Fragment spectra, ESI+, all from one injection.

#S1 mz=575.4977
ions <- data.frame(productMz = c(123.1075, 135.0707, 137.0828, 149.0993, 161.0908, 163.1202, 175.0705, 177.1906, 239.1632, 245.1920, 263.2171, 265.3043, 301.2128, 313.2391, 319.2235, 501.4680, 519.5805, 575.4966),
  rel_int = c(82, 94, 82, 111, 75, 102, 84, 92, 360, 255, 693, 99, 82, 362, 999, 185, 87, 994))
By mass alone: 161.0908 C6H13N2O3+. RT 69.2 min.

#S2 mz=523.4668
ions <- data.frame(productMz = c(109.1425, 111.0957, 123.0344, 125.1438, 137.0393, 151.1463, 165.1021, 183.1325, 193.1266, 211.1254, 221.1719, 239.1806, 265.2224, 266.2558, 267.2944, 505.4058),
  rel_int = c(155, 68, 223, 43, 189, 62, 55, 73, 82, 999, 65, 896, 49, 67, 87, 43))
The ion is C33H63O4+. A better scan would help confirm this. RT 69.2 min.

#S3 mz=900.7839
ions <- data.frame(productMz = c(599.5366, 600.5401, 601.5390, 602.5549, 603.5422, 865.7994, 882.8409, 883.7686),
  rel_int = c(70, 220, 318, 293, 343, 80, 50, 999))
Best ion formula, uncertain: C57H104NO6+. What was isolated is the M+2 isotope of that ion. RT 69.4 min.

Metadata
Source: Mus musculus
Preparation in this study: Modified Folch chloroform-methanol-water extraction; lipid layer in methanol; nanoUPLC HSS T3 column, 90 min gradient; Velos Orbitrap, HCD and CID, positive mode.
Material: lung
Method: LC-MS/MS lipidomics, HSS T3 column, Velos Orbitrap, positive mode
Strain: C57BL/6J
Project: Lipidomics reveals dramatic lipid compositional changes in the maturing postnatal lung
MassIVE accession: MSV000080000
